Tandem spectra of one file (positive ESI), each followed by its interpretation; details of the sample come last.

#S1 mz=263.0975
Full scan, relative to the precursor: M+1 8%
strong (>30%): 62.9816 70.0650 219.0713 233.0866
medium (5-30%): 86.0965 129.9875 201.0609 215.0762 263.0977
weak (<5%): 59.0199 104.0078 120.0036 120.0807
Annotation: Neutral losses: CH2O to 233.0866. Fragments with one fitting formula: 70.0650 C4H8N+. Often a marker: 70.0650 (proline immonium); isomers are possible. No confident formula. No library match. tR 511 s. Collision energy 50.

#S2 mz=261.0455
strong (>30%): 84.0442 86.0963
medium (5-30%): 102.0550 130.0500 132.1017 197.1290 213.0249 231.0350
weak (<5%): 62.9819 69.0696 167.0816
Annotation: Candidate ion formulas, none certain: C9H14N2O3PS+ 0.77; C10H14ClN2O2S+ 0.09. If right, neutral C9H13N2O3PS, [M+H]+. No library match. The spectrum may be mixed. tR 511 s. Collision energy 50.

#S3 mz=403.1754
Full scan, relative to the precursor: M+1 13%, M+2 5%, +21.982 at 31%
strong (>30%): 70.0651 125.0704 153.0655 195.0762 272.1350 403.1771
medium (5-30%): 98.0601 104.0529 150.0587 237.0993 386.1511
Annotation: Fragments with one fitting formula: 153.0655 C7H9N2O2+, 125.0704 C6H9N2O+, 98.0601 C5H8NO+, 70.0651 C4H8N+. Often a marker: 70.0651 (proline immonium); isomers are possible. Candidate ion formulas, none certain: C15H27N6O5S+ 0.34. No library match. tR 512 s. Collision energy 50.

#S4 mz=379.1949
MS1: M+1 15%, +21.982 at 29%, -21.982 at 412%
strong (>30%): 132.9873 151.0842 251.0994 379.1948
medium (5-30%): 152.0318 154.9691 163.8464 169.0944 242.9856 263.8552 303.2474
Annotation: Best ion formula, uncertain: C16H28N4NaO5+. (p = 0.54). tR 512 s. Collision energy 50.
Annotated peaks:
- 379.1948 C16H28N4NaO5+ precursor
- 251.0994 C10H16N2NaO4+
- 169.0944 C6H14N2NaO2+
- 154.9691 C2N2NaO5+
- 152.0318 C5H7NNaO3+
- 151.0842 C6H12N2NaO+
- 132.9873 C2HN2O5+
Structure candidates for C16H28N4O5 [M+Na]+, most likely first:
- PyroGlu-Val-Lys, CC(C)C(NC(=O)C1CCC(=O)N1)C(=O)NC(CCCCN)C(=O)O (0.21)
- none of these (0.79)

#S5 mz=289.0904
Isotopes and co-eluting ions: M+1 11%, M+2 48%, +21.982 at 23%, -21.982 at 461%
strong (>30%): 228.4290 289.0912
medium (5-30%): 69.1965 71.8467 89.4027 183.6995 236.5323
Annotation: The ion is C11H14N4NaO4+. This ion alone may not settle the call. Much of the strong signal is not assigned to this ion. tR 513 s. Collision energy 50.

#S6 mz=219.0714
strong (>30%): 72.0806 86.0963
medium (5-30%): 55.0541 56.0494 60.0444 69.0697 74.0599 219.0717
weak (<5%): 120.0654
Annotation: Fragments with one fitting formula: 60.0444 C2H6NO+. No confident formula. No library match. The spectrum may be mixed. tR 513 s. Collision energy 50.

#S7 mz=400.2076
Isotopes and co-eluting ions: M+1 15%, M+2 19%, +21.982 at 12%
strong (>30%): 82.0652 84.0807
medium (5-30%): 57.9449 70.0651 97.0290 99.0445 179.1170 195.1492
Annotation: Fragments with one fitting formula: 84.0807 C5H10N+, 82.0652 C5H8N+, 70.0651 C4H8N+. Often a marker: 84.0807 (lysine or pipecolate immonium), 70.0651 (proline immonium); isomers are possible. Candidate ion formulas, none certain: C18H30N3O7+ 0.38. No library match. tR 514 s. Collision energy 50.

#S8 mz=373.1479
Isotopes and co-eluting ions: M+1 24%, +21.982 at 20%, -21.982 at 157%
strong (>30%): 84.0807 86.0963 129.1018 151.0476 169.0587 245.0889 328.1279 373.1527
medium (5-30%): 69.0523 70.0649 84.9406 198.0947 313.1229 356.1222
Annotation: Best ion formula, uncertain: C16H22N4NaO5+. (p = 0.51). tR 514 s. Collision energy 50.
Annotated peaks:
- 356.1222 C16H19N3NaO5+
- 245.0889 C11H14N2NaO3+
- 169.0587 C5H10N2NaO3+
- 151.0476 C5H8N2NaO2+
- 129.1018 C6H13N2O+
- 86.0963 C5H12N+
- 84.0807 C5H10N+
- 70.0649 C4H8N+

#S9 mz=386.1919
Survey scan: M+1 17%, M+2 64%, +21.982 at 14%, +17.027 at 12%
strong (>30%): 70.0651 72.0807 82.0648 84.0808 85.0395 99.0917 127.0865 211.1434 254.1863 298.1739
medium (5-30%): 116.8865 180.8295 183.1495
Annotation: Best ion formula, uncertain: C17H28N3O7+. (p = 0.83). tR 514 s. Collision energy 50.
Annotated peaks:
- 254.1863 C13H24N3O2+
- 211.1434 C11H19N2O2+
- 183.1495 C10H19N2O+
- 127.0865 C6H11N2O+
- 99.0917 C5H11N2+
- 85.0395 C3H5N2O+
- 84.0808 C5H10N+
- 82.0648 C5H8N+
- 72.0807 C4H10N+
- 70.0651 C4H8N+

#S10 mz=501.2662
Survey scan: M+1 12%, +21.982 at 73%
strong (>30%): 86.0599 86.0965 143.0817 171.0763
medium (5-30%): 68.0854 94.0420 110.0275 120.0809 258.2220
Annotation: Fragments with one fitting formula: 171.0763 C7H11N2O3+, 143.0817 C6H11N2O2+, 120.0809 C8H10N+, 86.0965 C5H12N+, 86.0599 C4H8NO+. Often a marker: 120.0809 (phenylalanine immonium), 86.0965 (leucine or isoleucine immonium); isomers are possible. No confident formula. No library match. tR 514 s. Collision energy 50.

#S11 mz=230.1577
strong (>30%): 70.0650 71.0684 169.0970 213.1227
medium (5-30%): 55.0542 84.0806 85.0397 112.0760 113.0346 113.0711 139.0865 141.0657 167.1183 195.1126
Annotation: Best ion formula, uncertain: C11H21N2O3+. What was isolated is the M+1 isotope of that ion. (p = 0.81) The spectrum may be mixed. tR 514 s. Collision energy 50.

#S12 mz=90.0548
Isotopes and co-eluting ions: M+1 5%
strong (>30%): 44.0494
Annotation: C3H8NO2+; most likely C3H7NO2 as [M+H]+. No structure assigned. This scan alone may not settle the call. (p = 0.71). tR 515 s. Collision energy 50.
Annotated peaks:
- 44.0494 C2H6N+
Structure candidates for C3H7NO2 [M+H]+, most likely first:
- Alanine, CC(N)C(=O)O (0.31)
- Sarcosine, CNCC(=O)O (0.03)
- none of these (0.66)

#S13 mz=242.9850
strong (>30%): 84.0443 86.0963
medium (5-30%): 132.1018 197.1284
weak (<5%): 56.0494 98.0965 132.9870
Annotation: No confident formula. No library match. The spectrum may be mixed. tR 515 s. Collision energy 50.

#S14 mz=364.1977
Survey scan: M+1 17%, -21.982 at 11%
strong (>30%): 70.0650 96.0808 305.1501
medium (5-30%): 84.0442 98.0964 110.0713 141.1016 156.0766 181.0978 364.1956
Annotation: C17H26N5O4+; most likely C17H25N5O4 as [M+H]+. No structure assigned. This scan alone may not settle the call. (p = 0.79). tR 515 s. Collision energy 50.
Annotated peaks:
- 364.1956 C17H26N5O4+ precursor
- 305.1501 C16H21N2O4+
- 181.0978 C9H13N2O2+
- 156.0766 C6H10N3O2+
- 141.1016 C7H13N2O+
- 110.0713 C5H8N3+
- 98.0964 C6H12N+
- 96.0808 C6H10N+
- 84.0442 C4H6NO+
- 70.0650 C4H8N+

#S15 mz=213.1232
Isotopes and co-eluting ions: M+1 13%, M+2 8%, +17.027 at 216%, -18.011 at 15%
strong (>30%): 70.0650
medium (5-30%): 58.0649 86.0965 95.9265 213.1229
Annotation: C10H17N2O3+; most likely C10H16N2O3 as [M+H]+. No structure assigned. Class: Carboxylic acids and derivatives. (p = 0.71). tR 515 s. Collision energy 50.
Annotated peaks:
- 213.1229 C10H17N2O3+ precursor
- 86.0965 C5H12N+
- 70.0650 C4H8N+
- 58.0649 C3H8N+

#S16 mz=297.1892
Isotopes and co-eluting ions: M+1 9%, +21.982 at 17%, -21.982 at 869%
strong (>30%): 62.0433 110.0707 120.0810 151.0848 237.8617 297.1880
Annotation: Best ion formula, uncertain: C12H26N4NaO3+. This scan alone may not settle the call. (p = 0.82). tR 515 s. Collision energy 50.
Annotated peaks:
- 297.1880 C12H26N4NaO3+ precursor
- 151.0848 C6H12N2NaO+
- 120.0810 C8H10N+
- 110.0707 C5H8N3+

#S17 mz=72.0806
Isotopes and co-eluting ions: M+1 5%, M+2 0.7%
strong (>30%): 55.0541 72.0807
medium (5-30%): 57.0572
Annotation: The ion is C4H10N+. Possibly formed in the source. (p = 1.00). tR 516 s. Collision energy 50.
Annotated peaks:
- 72.0807 C4H10N+ precursor
- 55.0541 C4H7+

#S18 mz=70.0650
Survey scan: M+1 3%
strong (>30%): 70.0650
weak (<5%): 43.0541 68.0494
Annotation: The ion is C4H8N+. Possibly formed in the source. (p = 0.99). tR 516 s. Collision energy 50.
Annotated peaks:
- 70.0650 C4H8N+ precursor
- 43.0541 C3H7+

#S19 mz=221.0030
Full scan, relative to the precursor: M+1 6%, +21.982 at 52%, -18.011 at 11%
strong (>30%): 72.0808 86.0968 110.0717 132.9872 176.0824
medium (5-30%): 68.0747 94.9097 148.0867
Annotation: No confident formula. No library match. tR 516 s. Collision energy 50.

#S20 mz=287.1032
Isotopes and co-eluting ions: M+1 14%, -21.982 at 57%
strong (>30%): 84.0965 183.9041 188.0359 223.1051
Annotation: C10H20N2NaO4S+; most likely C10H20N2O4S as [M+Na]+. No structure assigned. Class: Carboxylic acids and derivatives. This scan alone may not settle the call. (p = 0.79). tR 516 s. Collision energy 50.
Annotated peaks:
- 223.1051 C9H16N2NaO3+
- 188.0359 C5H11NNaO3S+
Structure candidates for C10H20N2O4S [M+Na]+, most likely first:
- CC(C)C(N)C(=O)NC(CC[S+](C)[O-])C(=O)O (0.22)
- CC(C)C(NC(=O)C(N)CCS(C)=O)C(=O)O (in silico) (0.05)
- none of these (0.73)

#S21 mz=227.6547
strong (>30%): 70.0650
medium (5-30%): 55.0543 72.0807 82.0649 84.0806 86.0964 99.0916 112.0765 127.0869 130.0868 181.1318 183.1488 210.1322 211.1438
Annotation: No confident formula. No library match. tR 516 s. Collision energy 50.

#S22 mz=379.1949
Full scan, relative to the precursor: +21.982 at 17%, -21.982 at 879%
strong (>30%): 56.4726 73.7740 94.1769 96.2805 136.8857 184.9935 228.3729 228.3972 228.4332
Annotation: Best ion formula, uncertain: C16H28N4NaO5+. This scan alone may not settle the call. Much of the strong signal is not assigned to this ion. tR 517 s. Collision energy 50.

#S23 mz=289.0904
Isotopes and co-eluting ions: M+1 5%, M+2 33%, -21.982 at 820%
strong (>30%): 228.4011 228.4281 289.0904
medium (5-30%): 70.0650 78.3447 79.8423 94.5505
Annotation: The ion is C11H14N4NaO4+. This ion alone may not settle the call. Much of the strong signal is not assigned to this ion. tR 518 s. Collision energy 50.

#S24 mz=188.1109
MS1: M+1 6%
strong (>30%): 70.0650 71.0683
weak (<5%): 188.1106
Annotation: The ion is C8H15N2O3+. What was isolated is the M+1 isotope of that ion. (p = 0.98). tR 518 s. Collision energy 50.

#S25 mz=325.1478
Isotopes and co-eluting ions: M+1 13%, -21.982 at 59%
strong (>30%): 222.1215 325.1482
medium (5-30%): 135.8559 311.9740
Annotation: Best ion formula, uncertain: C12H22N4NaO5+. This scan alone may not settle the call. (p = 0.85). tR 518 s. Collision energy 50.
Annotated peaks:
- 325.1482 C12H22N4NaO5+ precursor
- 222.1215 C9H17N3NaO2+
Structure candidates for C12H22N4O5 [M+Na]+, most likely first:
- CC(C)CC(NC(=O)CN)C(=O)NCC(=O)NCC(=O)O (0.20)
- none of these (0.80)

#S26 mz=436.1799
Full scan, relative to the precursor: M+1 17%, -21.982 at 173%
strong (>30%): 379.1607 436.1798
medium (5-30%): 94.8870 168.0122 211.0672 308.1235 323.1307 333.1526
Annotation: C17H27N5NaO7+; most likely C17H27N5O7 as [M+Na]+. No structure assigned. Class: Polypeptides. This scan alone may not settle the call. (p = 0.86). tR 518 s. Collision energy 50.
Annotated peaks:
- 436.1798 C17H27N5NaO7+ precursor
- 379.1607 C17H23N4O6+
- 333.1526 C14H22N4NaO4+
- 308.1235 C14H18N3O5+
- 211.0672 C4H11N4O6+
Structure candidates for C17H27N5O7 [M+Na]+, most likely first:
- CC(=O)NC(C)C(=O)N1CCCC1C(=O)NCC(=O)NC(C)C(=O)NCC(=O)O (in silico) (0.11)
- none of these (0.89)

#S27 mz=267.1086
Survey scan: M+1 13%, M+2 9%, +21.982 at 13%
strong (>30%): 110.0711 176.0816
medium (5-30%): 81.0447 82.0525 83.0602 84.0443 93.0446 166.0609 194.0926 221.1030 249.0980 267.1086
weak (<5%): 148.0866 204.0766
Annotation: Tentatively O=C1CCC(C(=O)NC(Cc2cnc[nH]2)C(=O)O)N1 or a related isomer (C11H14N4O4, [M+H]+). Class: Carboxylic acids and derivatives. (p = 0.52). tR 519 s. Collision energy 50.
Annotated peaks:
- 267.1086 C11H15N4O4+ precursor
- 249.0980 C11H13N4O3+
- 221.1030 C10H13N4O2+
- 204.0766 C10H10N3O2+
- 194.0926 C9H12N3O2+
- 176.0816 C9H10N3O+
- 166.0609 C7H8N3O2+
- 148.0866 C8H10N3+
- 110.0711 C5H8N3+
- 93.0446 C5H5N2+
- 84.0443 C4H6NO+
- 83.0602 C4H7N2+
- 81.0447 C4H5N2+
Structure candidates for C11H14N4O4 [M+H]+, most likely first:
- O=C1CCC(C(=O)NC(Cc2cnc[nH]2)C(=O)O)N1 (0.36)
- none of these (0.64)

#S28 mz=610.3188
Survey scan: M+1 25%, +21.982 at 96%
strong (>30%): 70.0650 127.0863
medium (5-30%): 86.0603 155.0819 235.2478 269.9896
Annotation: Best ion formula, uncertain: C27H44N7O9+. (p = 0.58). tR 519 s. Collision energy 50.
Annotated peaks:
- 155.0819 C7H11N2O2+
- 127.0863 C6H11N2O+
- 86.0603 C4H8NO+
- 70.0650 C4H8N+

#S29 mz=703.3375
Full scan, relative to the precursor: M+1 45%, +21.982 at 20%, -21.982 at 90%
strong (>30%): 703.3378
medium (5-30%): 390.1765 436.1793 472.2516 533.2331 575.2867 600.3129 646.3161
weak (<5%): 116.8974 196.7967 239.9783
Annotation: C30H48N8NaO10+; most likely C30H48N8O10 as [M+Na]+. No structure assigned. (p = 0.83). tR 519 s. Collision energy 50.
Annotated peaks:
- 703.3378 C30H48N8NaO10+ precursor
- 646.3161 C28H45N7NaO9+
- 600.3129 C29H42N7O7+
- 575.2867 C21H42N7NaO10+•
- 533.2331 C22H34N6NaO8+

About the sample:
Organism: Escherichia coli
MS platform: Thermo Orbitrap Exploris 240
Run details: strain: clinical isolate; time: 0 h; material: culture supernatant; treatment: untreated growth control
Data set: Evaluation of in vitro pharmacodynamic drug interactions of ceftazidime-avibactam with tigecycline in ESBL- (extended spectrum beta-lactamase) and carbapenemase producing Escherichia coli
